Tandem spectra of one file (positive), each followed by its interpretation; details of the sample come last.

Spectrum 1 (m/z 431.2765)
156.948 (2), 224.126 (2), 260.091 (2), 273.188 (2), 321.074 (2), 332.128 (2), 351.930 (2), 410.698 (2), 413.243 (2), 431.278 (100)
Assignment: Composition C24H40NaO5+; not identified further. This scan alone may not settle the call. It comes off at 4.5 min.

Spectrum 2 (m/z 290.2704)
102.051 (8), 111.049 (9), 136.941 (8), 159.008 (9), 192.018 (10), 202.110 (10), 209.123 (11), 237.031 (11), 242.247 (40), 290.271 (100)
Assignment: Tentative composition C16H36NO3+. This scan alone may not settle the call. It comes off at 4.7 min.

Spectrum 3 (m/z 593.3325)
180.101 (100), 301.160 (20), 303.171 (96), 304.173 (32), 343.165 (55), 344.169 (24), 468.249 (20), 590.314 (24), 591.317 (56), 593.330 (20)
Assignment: Likely formula C33H44N4O6 ([M+H]+, ion C33H45N4O6+). Estimated probability 0.89. It comes off at 4.7 min.
Possible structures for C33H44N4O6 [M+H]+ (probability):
Urobilinogen, CCC1=C(C)C(Cc2[nH]c(Cc3[nH]c(CC4NC(=O)C(C)=C4CC)c(C)c3CCC(=O)O)c(CCC(=O)O)c2C)NC1=O (47%)
CCC1=C(C)C(Cc2[nH]c(Cc3[nH]c(CC4NC(=O)C(CC)=C4C)c(C)c3CCC(=O)O)c(CCC(=O)O)c2C)NC1=O (4%)
CCC1=C(C)C(Cc2[nH]c(Cc3[nH]c(C=C4NC(=O)C(C)C4CC)c(C)c3CCC(=O)O)c(CCC(=O)O)c2C)NC1=O (4%)
something else (45%)
Fragment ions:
593.330 = C33H45N4O6+ precursor
468.249 = C26H34N3O5+
343.165 = C19H23N2O4+
303.171 = C17H23N2O3+
301.160 = C22H21O+
180.101 = C10H14NO2+

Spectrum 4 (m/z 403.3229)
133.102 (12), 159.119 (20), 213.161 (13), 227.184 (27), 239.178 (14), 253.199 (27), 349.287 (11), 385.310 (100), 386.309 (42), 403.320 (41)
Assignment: Tentative composition C26H43O3+. It comes off at 4.4 min.

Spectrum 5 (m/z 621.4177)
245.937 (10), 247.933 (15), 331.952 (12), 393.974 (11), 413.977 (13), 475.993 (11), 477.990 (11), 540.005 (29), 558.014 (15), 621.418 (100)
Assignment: Composition C30H62NaO11+; not identified further. This ion alone may not settle the call. Some main peaks are unassigned, so the spectrum may be mixed. It comes off at 4.8 min.

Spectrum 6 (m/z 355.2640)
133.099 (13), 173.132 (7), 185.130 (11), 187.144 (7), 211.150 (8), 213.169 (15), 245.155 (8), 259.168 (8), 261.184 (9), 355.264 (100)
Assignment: Tentative composition C24H35O2+. It comes off at 4.6 min.

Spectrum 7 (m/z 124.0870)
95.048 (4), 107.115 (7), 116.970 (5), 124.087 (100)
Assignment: Likely formula C6H9N3 ([M+H]+, ion C6H10N3+). It comes off at 4.7 min.

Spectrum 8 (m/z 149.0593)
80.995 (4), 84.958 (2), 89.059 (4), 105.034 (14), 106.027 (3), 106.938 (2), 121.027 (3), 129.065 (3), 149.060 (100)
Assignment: Likely formula C9H8O2 ([M+H]+, ion C9H9O2+). It comes off at 4.5 min.

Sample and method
Organism or sample type: Homo sapiens
Instrument: impact
Study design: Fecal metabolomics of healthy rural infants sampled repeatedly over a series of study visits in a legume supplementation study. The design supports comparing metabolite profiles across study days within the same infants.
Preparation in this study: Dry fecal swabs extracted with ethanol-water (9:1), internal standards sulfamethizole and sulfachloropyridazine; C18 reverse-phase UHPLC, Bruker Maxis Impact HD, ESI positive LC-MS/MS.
Clinical group: healthy
Method: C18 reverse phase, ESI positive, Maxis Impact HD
Material: feces
Time: day 6
Extract: ethanol-water (9:1)
Title: Malawi Legume Study
Repository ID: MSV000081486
